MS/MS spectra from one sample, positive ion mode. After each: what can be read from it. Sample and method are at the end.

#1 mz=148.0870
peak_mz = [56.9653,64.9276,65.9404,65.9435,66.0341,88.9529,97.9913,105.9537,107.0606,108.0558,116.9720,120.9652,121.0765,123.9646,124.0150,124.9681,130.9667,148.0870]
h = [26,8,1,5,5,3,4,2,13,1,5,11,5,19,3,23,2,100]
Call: Ion formula probably C8H10N3+. tR 11.9 min.

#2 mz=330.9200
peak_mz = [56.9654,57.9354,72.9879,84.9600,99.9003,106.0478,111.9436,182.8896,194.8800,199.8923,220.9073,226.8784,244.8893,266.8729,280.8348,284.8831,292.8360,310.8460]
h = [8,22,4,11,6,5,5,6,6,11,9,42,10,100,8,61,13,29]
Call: Likely inorganic or metal-containing ion. tR 11.9 min.

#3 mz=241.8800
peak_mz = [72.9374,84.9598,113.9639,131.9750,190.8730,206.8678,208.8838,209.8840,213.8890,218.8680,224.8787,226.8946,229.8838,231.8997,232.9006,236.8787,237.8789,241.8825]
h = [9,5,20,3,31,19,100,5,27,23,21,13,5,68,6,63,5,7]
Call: Likely inorganic or metal-containing ion. tR 11.9 min.

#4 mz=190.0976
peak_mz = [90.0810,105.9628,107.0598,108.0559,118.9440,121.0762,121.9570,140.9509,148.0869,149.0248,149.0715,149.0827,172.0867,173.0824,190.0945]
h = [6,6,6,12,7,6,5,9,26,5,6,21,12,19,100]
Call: Neutral losses: H2O to 172.0867, C2H2O to 148.0869. Small ions: 172.0867 C10H10N3+, 148.0869 C8H10N3+, 121.0762 C7H9N2+, 108.0559 C5H6N3+. No confident formula. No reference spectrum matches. tR 11.9 min.

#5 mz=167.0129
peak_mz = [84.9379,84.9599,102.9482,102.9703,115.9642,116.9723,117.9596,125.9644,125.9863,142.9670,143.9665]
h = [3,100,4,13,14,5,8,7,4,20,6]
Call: Likely inorganic or metal-containing ion. tR 11.9 min.

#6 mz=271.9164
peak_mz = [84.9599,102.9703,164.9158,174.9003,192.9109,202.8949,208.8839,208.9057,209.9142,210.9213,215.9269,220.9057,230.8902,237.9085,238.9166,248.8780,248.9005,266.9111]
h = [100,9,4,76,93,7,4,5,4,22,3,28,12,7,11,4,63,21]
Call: Likely inorganic or metal-containing ion. tR 11.9 min.

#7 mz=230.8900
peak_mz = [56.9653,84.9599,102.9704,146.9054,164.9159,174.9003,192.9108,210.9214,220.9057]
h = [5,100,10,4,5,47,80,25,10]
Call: Likely inorganic or metal-containing ion. tR 11.9 min.

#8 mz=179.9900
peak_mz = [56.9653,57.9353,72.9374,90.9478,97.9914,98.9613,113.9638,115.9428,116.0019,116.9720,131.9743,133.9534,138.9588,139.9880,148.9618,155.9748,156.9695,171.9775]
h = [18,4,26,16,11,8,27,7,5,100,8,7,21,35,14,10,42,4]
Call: Likely inorganic or metal-containing ion. tR 11.9 min.

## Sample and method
Species: Mus musculus
Instrument: Q Exactive
Preparation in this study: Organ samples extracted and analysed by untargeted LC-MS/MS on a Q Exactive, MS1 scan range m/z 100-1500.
Sample: sex: female
Title: ABX 3D Mouse Plates 22-28
Keywords: 3DMouse
